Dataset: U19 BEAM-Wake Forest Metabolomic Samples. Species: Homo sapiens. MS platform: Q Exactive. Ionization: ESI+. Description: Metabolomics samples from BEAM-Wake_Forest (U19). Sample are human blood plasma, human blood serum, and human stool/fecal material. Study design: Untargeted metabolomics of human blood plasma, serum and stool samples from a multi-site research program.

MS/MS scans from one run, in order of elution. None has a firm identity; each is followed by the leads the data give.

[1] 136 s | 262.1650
• 70.0654; 0.132 (C4H8N+)
• 81.0700; 0.080 (C6H9+)
• 95.0856; 0.051 (C7H11+)
• 116.0708; 1.000 (C5H10NO2+)
• 120.0810; 0.804 (C8H10N+)
• 123.0806; 0.091 (C8H11O+)
• 141.0913; 0.068 (C8H13O2+)
• 167.1068; 0.067 (C10H15O2+)
• 183.1384; 0.098 (C11H19O2+)
• 191.1069; 0.052 (C12H15O2+)
• 201.1491; 0.089 (C11H21O3+)
• 209.1175; 0.117 (C12H17O3+)
• 227.1279; 0.064 (C12H19O4+)
• 245.1385; 0.081 (C12H21O5+)
Assignment: Ion formula probably C12H24NO5+. (p = 0.59)

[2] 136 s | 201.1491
• 71.0494; 0.532 (C4H7O+)
• 73.0650; 0.530 (C4H9O+)
• 81.0700; 0.257 (C6H9+)
• 85.0649; 0.162 (C5H9O+)
• 93.0699; 0.386 (C7H9+)
• 95.0855; 0.588 (C7H11+)
• 97.0649; 1.000 (C6H9O+)
• 99.0805; 0.825 (C6H11O+)
• 137.1329; 0.216 (C10H17+)
• 147.1171; 0.154 (C11H15+)
• 153.1275; 0.153 (C10H17O+)
• 165.1274; 0.222 (C11H17O+)
• 183.1383; 0.654 (C11H19O2+)
• 184.1337; 0.731
Assignment: C11H21O3+; most likely C11H20O3 as [M+H]+. No structure assigned. (p = 0.85)

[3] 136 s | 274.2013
• 88.0757; 0.140
• 95.0492; 0.484 (C6H7O+)
• 99.0441; 0.315 (C5H7O2+)
• 109.0649; 0.161 (C7H9O+)
• 114.0552; 0.154
• 151.1119; 0.114
• 153.0911; 1.000
• 160.0604; 0.194 (C6H10NO4+)
• 169.1223; 0.139 (C10H17O2+)
• 211.1332; 0.620 (C12H19O3+)
• 212.1364; 0.104
• 239.0914; 0.093
• 241.1072; 0.102
• 274.2016; 0.090 (precursor)
Assignment: Ion formula probably C14H28NO4+. (p = 0.69)

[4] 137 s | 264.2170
• 70.0654; 0.217
• 71.0494; 0.163 (C4H7O+)
• 73.0650; 0.191 (C4H9O+)
• 86.0965; 0.241
• 93.0699; 0.218 (C7H9+)
• 95.0856; 0.168 (C7H11+)
• 99.0441; 0.185 (C5H7O2+)
• 116.0708; 1.000
• 117.0741; 0.347
• 120.0810; 0.666
• 121.0843; 0.453
• 123.0805; 0.116 (C8H11O+)
• 183.1383; 0.759 (C11H19O2+)
• 201.1490; 0.471 (C11H21O3+)
Assignment: Ion formula probably C13H30NO4+. (p = 0.81)

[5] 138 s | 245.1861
• 86.0965; 1.000 (C5H12N+)
• 87.0998; 0.058
• 95.0491; 0.139 (C6H7O+)
• 99.0441; 0.202 (C5H7O2+)
• 109.0649; 0.075 (C7H9O+)
• 132.1022; 0.049 (C6H14NO2+)
• 151.1119; 0.071 (C10H15O+)
• 153.0911; 0.124 (C9H13O2+)
• 169.1224; 0.095 (C10H17O2+)
• 211.1331; 0.141
• 245.1858; 0.046 (precursor)
Assignment: Tentatively Leucylleucine, CC(C)CC(N)C(=O)NC(CC(C)C)C(=O)O or a related isomer (C12H24N2O3, [M+H]+). Class: Carboxylic acids and derivatives. (p = 0.63).
Ranked candidates for C12H24N2O3 [M+H]+: H-Leu-Ile-OH, CCC(C)C(NC(=O)C(N)CC(C)C)C(=O)O (0.06) | Leucylleucine, CC(C)CC(N)C(=O)NC(CC(C)C)C(=O)O (0.05) | something else (0.89)

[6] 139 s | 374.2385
• 70.0655; 0.043
• 86.0965; 0.050
• 87.0441; 1.000 (C4H7O2+)
• 88.0475; 0.046
• 89.0597; 0.102 (C4H9O2+)
• 95.0492; 0.045 (C6H7O+)
• 113.0598; 0.072 (C6H9O2+)
• 131.0706; 0.234 (C6H11O3+)
• 219.1227; 0.079
Assignment: Ion formula probably C15H36NO9+. (p = 0.66).
Ranked candidates for C15H32O9 [M+NH4]+: COC(O)COCCOCCOCCOCCOCCOCCO (0.41) | something else (0.59)

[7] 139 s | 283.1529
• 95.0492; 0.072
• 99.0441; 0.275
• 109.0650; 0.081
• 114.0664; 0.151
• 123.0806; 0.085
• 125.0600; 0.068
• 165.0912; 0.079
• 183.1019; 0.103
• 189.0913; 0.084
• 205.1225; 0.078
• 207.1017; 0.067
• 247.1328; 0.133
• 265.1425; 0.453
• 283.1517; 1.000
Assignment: Mass differences fit H2O to 265.1425, 2 H2O to 247.1328. By mass alone: 125.0600 C7H9O2+, 123.0806 C8H11O+, 114.0664 C4H8N3O+, 109.0650 C7H9O+, 99.0441 C5H7O2+, 95.0492 C6H7O+.

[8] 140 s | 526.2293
• 70.0654; 0.063
• 86.0965; 0.054
• 211.0757; 1.000 (C14H11O2+)
• 212.0791; 0.149
• 225.0911; 0.135 (C15H13O2+)
• 251.1066; 0.149 (C17H15O2+)
• 253.0860; 0.196 (C16H13O3+)
• 265.1226; 0.048 (C18H17O2+)
• 269.1171; 0.087 (C17H17O3+)
• 275.1067; 0.187 (C19H15O2+)
• 293.1174; 0.168
• 311.1278; 0.449
• 312.1315; 0.091
• 347.1485; 0.067 (C19H23O6+)
Assignment: C25H36NO11+; most likely C25H32O11 as [M+NH4]+. No structure assigned. (p = 0.89)

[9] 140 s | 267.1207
• 95.0855; 0.094 (C7H11+)
• 99.0441; 0.144 (C5H7O2+)
• 101.0598; 0.093 (C5H9O2+)
• 107.0856; 0.107 (C8H11+)
• 109.0650; 0.111 (C7H9O+)
• 123.0807; 0.109 (C8H11O+)
• 135.0808; 0.094 (C9H11O+)
• 149.0963; 0.126 (C10H13O+)
• 167.1068; 0.139 (C10H15O2+)
• 189.1277; 0.121
• 191.1070; 0.131 (C12H15O2+)
• 209.1175; 0.300 (C12H17O3+)
• 249.1485; 0.168
• 267.1204; 1.000 (precursor)
Assignment: C12H20NaO5+; most likely C12H20O5 as [M+Na]+. No structure assigned. (p = 0.86)

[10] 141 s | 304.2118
• 86.0965; 0.266
• 99.0441; 0.179 (C5H7O2+)
• 101.0598; 0.274 (C5H9O2+)
• 130.0654; 0.201
• 132.0811; 0.274
• 144.0810; 0.384
• 144.1022; 0.286
• 149.0963; 0.266 (C10H13O+)
• 159.0917; 1.000
• 170.0602; 0.215
• 207.1382; 0.717 (C13H19O2+)
• 225.1485; 0.197 (C13H21O3+)
• 269.1749; 0.165 (C15H25O4+)
• 287.1389; 0.623
Assignment: The ion is C15H30NO5+. This scan alone may not settle the call. (p = 0.96)

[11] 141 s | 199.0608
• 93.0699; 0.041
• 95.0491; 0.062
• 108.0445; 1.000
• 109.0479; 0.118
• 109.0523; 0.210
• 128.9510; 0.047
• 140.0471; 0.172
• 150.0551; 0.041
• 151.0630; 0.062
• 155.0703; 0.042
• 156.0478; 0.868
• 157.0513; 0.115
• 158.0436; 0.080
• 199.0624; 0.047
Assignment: Ion formula probably C9H11O5+. This scan alone may not settle the call. Some main peaks are unassigned, so the spectrum may be mixed.

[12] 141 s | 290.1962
• 70.0654; 0.353 (C4H8N+)
• 99.0441; 0.237 (C5H7O2+)
• 123.0807; 0.204 (C8H11O+)
• 130.0502; 1.000 (C5H8NO3+)
• 132.0294; 0.214 (C4H6NO4+)
• 139.0394; 0.195 (C7H7O3+)
• 146.0273; 0.288
• 176.0556; 0.320 (C6H10NO5+)
• 183.1020; 0.513
• 195.1022; 0.265 (C11H15O3+)
• 209.1172; 0.202 (C12H17O3+)
• 227.1282; 0.166 (C12H19O4+)
• 237.1122; 0.440
• 255.1229; 0.245
Assignment: Ion formula probably C14H28NO5+. This scan alone may not settle the call. (p = 0.78)

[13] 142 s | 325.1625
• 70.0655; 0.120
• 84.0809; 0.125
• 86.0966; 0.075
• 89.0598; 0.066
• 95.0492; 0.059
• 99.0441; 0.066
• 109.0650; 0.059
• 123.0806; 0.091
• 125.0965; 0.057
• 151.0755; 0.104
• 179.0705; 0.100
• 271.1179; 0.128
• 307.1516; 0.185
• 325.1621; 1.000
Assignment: Mass differences fit H2O to 307.1516. By mass alone: 125.0965 C8H13O+, 123.0806 C8H11O+, 109.0650 C7H9O+, 99.0441 C5H7O2+, 95.0492 C6H7O+, 89.0598 C4H9O2+, 86.0966 C5H12N+, 84.0809 C5H10N+, 70.0655 C4H8N+. Often a marker: 89.0598 (polyethylene glycol unit), 86.0966 (leucine or isoleucine immonium), 84.0809 (lysine or pipecolate immonium); isomers are possible.

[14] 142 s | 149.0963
• 89.0597; 0.140
• 91.0543; 0.160 (C7H7+)
• 93.0700; 0.241 (C7H9+)
• 100.0244; 0.246
• 105.0336; 0.347 (C7H5O+)
• 105.0699; 0.193 (C8H9+)
• 107.0856; 0.344 (C8H11+)
• 108.0444; 0.144
• 110.0089; 0.131
• 121.1014; 0.199 (C9H13+)
• 123.0806; 0.126 (C8H11O+)
• 128.0195; 0.522
• 131.0857; 0.179 (C10H11+)
• 149.0963; 1.000 (precursor)
Assignment: The ion is C10H13O+. (p = 0.92)

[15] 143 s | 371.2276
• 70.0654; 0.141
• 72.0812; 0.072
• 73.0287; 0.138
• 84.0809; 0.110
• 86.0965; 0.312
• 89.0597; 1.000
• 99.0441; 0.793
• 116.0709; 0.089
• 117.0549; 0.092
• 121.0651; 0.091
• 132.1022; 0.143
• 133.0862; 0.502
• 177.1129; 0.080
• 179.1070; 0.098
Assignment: By mass alone: 133.0862 C6H13O3+, 132.1022 C6H14NO2+, 121.0651 C8H9O+, 117.0549 C5H9O3+, 116.0709 C5H10NO2+, 99.0441 C5H7O2+, 89.0597 C4H9O2+, 86.0965 C5H12N+, 84.0809 C5H10N+, 73.0287 C3H5O2+, 72.0812 C4H10N+, 70.0654 C4H8N+. Often a marker: 133.0862 (polyethylene glycol unit), 89.0597 (polyethylene glycol unit), 86.0965 (leucine or isoleucine immonium); isomers are possible.

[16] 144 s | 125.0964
• 55.0547; 0.099 (C4H7+)
• 79.0544; 0.185 (C6H7+)
• 81.0700; 0.174 (C6H9+)
• 83.0493; 0.409 (C5H7O+)
• 83.0857; 0.074 (C6H11+)
• 84.0445; 0.067
• 84.9598; 1.000
• 91.0543; 0.063 (C7H7+)
• 102.9703; 0.124
• 107.0857; 0.688 (C8H11+)
• 108.0445; 0.256
• 108.0890; 0.071
• 109.0650; 0.067 (C7H9O+)
• 125.0964; 0.446 (precursor)
Assignment: Ion formula probably C8H13O+. Possibly formed in the source. (p = 0.89)

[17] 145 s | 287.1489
• 99.0441; 0.063 (C5H7O2+)
• 107.0493; 0.340 (C7H7O+)
• 135.0808; 0.144 (C9H11O+)
• 149.0963; 0.072 (C10H13O+)
• 163.0754; 0.473
• 167.0704; 1.000 (C9H11O3+)
• 168.0737; 0.092
• 193.0865; 0.089 (C11H13O3+)
• 195.1021; 0.354 (C11H15O3+)
• 207.1382; 0.104 (C13H19O2+)
• 211.0968; 0.079 (C11H15O4+)
• 213.1124; 0.318 (C11H17O4+)
• 235.1330; 0.063
• 253.1070; 0.108 (C13H17O5+)
Assignment: C14H23O6+; most likely C14H22O6 as [M+H]+. No structure assigned. (p = 0.86).
Ranked candidates for C14H22O6 [M+H]+: COc1cc(CCCO)cc(OC)c1OC(CO)CO (0.14) | something else (0.86)

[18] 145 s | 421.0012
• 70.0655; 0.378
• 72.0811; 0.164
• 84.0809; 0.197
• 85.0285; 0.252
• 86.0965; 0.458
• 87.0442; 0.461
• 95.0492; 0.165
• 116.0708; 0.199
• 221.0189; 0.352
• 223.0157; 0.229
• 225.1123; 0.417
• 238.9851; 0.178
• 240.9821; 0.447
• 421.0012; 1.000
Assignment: By mass alone: 116.0708 C5H10NO2+, 95.0492 C6H7O+, 87.0442 C4H7O2+, 86.0965 C5H12N+, 85.0285 C4H5O2+, 84.0809 C5H10N+, 72.0811 C4H10N+, 70.0655 C4H8N+. Often a marker: 86.0965 (leucine or isoleucine immonium), 84.0809 (lysine or pipecolate immonium), 70.0655 (proline immonium); isomers are possible.

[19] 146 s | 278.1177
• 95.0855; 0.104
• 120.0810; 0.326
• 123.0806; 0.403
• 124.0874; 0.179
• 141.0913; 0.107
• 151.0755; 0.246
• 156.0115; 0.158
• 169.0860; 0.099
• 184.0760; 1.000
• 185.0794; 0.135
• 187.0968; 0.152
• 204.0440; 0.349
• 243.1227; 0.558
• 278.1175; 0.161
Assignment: By mass alone: 141.0913 C8H13O2+, 124.0874 C6H10N3+, 123.0806 C8H11O+, 120.0810 C8H10N+, 95.0855 C7H11+. Often a marker: 120.0810 (phenylalanine immonium); isomers are possible.

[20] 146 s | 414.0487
• 70.0655; 0.178
• 72.0810; 0.137
• 84.0809; 0.249
• 85.0285; 0.566 (C4H5O2+)
• 86.0965; 0.377
• 87.0442; 0.120 (C4H7O2+)
• 89.0597; 0.146 (C4H9O2+)
• 103.0391; 1.000 (C4H7O3+)
• 103.0755; 0.115 (C5H11O2+)
• 121.0053; 0.125 (C4H6ClO2+)
• 147.0654; 0.129 (C6H11O4+)
• 180.9822; 0.141 (C6H7Cl2O2+)
• 198.9929; 0.475 (C6H9Cl2O3+)
• 200.9899; 0.156
Assignment: The ion is C12H23Cl3NO8+. This scan alone may not settle the call. (p = 0.96)

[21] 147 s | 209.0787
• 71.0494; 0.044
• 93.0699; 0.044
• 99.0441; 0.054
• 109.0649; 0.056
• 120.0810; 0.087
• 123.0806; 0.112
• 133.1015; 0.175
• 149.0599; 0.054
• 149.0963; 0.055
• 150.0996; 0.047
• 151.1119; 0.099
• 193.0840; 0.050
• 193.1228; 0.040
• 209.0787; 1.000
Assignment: By mass alone: 123.0806 C8H11O+, 109.0649 C7H9O+, 99.0441 C5H7O2+, 93.0699 C7H9+, 71.0494 C4H7O+.

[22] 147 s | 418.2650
• 70.0654; 0.147
• 72.0811; 0.100
• 84.0809; 0.085
• 85.0285; 0.088 (C4H5O2+)
• 86.0965; 0.282
• 87.0441; 1.000 (C4H7O2+)
• 89.0598; 0.165 (C4H9O2+)
• 95.0492; 0.141 (C6H7O+)
• 103.0390; 0.185 (C4H7O3+)
• 109.0650; 0.085 (C7H9O+)
• 113.0600; 0.147 (C6H9O2+)
• 131.0705; 0.143 (C6H11O3+)
• 133.0863; 0.133 (C6H13O3+)
• 175.0966; 0.110 (C8H15O4+)
Assignment: Ion formula probably C17H40NO10+. (p = 0.59)

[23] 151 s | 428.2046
• 70.0654; 0.095 (C4H8N+)
• 86.0965; 0.166 (C5H12N+)
• 87.0441; 0.069 (C4H7O2+)
• 89.0598; 0.128 (C4H9O2+)
• 103.0391; 0.166 (C4H7O3+)
• 116.0709; 0.070 (C5H10NO2+)
• 133.0863; 0.067 (C6H13O3+)
• 184.0738; 1.000 (C5H15NO4P+)
• 428.2014; 0.042 (precursor)
Assignment: A weak lead: LPC 9:1;O2, C17H34NO9P, [M+H]+. (p = 0.56)

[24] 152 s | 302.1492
• 70.0655; 0.500 (C4H8N+)
• 84.0809; 0.490 (C5H10N+)
• 85.0285; 0.136 (C4H5O2+)
• 86.0965; 0.162 (C5H12N+)
• 112.0758; 0.293 (C6H10NO+)
• 114.0551; 0.125 (C5H8NO2+)
• 114.0915; 0.545 (C6H12NO+)
• 116.0708; 0.146 (C5H10NO2+)
• 128.0709; 0.131 (C6H10NO2+)
• 159.0918; 0.496 (C10H11N2+)
• 170.0602; 0.126 (C11H8NO+)
• 187.1081; 1.000 (C8H15N2O3+)
• 188.1115; 0.136
• 285.1221; 0.251
Assignment: Tentatively trp-pro, NC(Cc1c[nH]c2ccccc12)C(=O)N1CCCC1C(=O)O or a related isomer (C16H19N3O3, [M+H]+). This scan alone may not settle the call. (p = 0.54).
Ranked candidates for C16H19N3O3 [M+H]+: trp-pro, NC(Cc1c[nH]c2ccccc12)C(=O)N1CCCC1C(=O)O (0.47) | something else (0.53)

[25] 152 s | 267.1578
• 99.0441; 0.146 (C5H7O2+)
• 109.0650; 0.150 (C7H9O+)
• 123.0807; 0.103 (C8H11O+)
• 141.0914; 0.104 (C8H13O2+)
• 145.1015; 0.132 (C11H13+)
• 171.1170; 0.119 (C13H15+)
• 173.0965; 0.141
• 185.1328; 0.143
• 191.1070; 0.157
• 203.1433; 0.163
• 221.1538; 0.160
• 231.1381; 0.213
• 249.1482; 0.219
• 267.1569; 1.000 (precursor)
Assignment: Ion formula probably C13H24NaO4+. This scan alone may not settle the call. (p = 0.57)

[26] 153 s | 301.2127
• 75.0555; 0.080 (C2H7N2O+)
• 85.0285; 0.088 (C4H5O2+)
• 86.0965; 0.722 (C5H12N+)
• 99.0441; 0.073 (C5H7O2+)
• 125.0600; 0.117 (C7H9O2+)
• 132.1022; 0.160 (C6H14NO2+)
• 143.1182; 1.000 (C7H15N2O+)
• 161.0597; 0.084 (C10H9O2+)
• 171.1129; 0.177 (C8H15N2O2+)
• 187.1075; 0.122 (C8H15N2O3+)
• 221.0809; 0.068
• 244.1543; 0.074 (C12H22NO4+)
• 249.1122; 0.097
• 267.1227; 0.235
Assignment: C15H29N2O4+; most likely C15H28N2O4 as [M+H]+. No structure assigned. Class: Carboxylic acids and derivatives. (p = 0.82)

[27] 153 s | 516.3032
• 69.0338; 0.188 (C4H5O+)
• 83.0493; 0.132 (C5H7O+)
• 86.0966; 0.108
• 87.0442; 0.520 (C4H7O2+)
• 89.0598; 1.000 (C4H9O2+)
• 99.0442; 0.391 (C5H7O2+)
• 111.0443; 0.273 (C6H7O2+)
• 125.0599; 0.110 (C7H9O2+)
• 131.0707; 0.078 (C6H11O3+)
• 133.0863; 0.556 (C6H13O3+)
• 155.0704; 0.188 (C8H11O3+)
• 173.0810; 0.071 (C8H13O4+)
• 177.1124; 0.072 (C8H17O4+)
• 499.2744; 0.093 (C22H43O12+)
Assignment: Ion formula probably C22H46NO12+. (p = 0.69).
Ranked candidates for C22H42O12 [M+NH4]+: OCCOCCOCCOCCOC1COC2C(OCCOCCOCCOCCO)COC12 (0.28) | O=C(CCCCC(=O)OCCOCCOCCOCCO)OCCOCCOCCOCCO (0.06) | OCCOCCOCCOCCOCCOC1COC2C(OCCOCCOCCO)COC12 (in silico) (0.03) | something else (0.63)

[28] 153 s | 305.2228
• 99.0441; 0.116 (C5H7O2+)
• 101.0599; 0.042 (C5H9O2+)
• 121.1015; 0.057 (C9H13+)
• 125.0474; 0.075
• 140.1438; 1.000 (C9H18N+)
• 141.1471; 0.104
• 143.1069; 0.045 (C8H15O2+)
• 149.0963; 0.082 (C10H13O+)
• 156.0116; 0.059
• 156.1384; 0.066 (C9H18NO+)
• 207.1383; 0.146 (C13H19O2+)
• 225.1486; 0.091
• 305.2225; 0.240 (precursor)
Assignment: C18H29N2O2+; most likely C18H28N2O2 as [M+H]+. No structure assigned. (p = 0.79).
Ranked candidates for C18H28N2O2 [M+H]+: CCCCN1CCCCC1C(=O)Nc1c(C)ccc(O)c1C (0.15) | CCCCN1CCCCC1C(=O)Nc1c(C)cc(O)cc1C (0.05) | CCCCN1CCCCC1C(=O)Nc1cc(O)c(C)cc1C (in silico) (0.03) | CCCCN1CCCCC1C(=O)Nc1ccc(CO)cc1C (in silico) (0.03) | something else (0.74)

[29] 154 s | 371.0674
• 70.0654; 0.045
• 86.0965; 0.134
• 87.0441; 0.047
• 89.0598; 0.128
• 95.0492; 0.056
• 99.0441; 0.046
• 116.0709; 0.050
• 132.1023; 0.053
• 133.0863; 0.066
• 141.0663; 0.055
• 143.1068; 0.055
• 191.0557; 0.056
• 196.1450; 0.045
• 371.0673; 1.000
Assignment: By mass alone: 143.1068 C8H15O2+, 141.0663 C6H9N2O2+, 133.0863 C6H13O3+, 132.1023 C6H14NO2+, 116.0709 C5H10NO2+, 99.0441 C5H7O2+, 95.0492 C6H7O+, 89.0598 C4H9O2+, 87.0441 C4H7O2+, 86.0965 C5H12N+, 70.0654 C4H8N+. Often a marker: 133.0863 (polyethylene glycol unit), 89.0598 (polyethylene glycol unit), 86.0965 (leucine or isoleucine immonium); isomers are possible. Formula candidates: C12H20ClN2O7S+ (score 0.10, explains 91%).
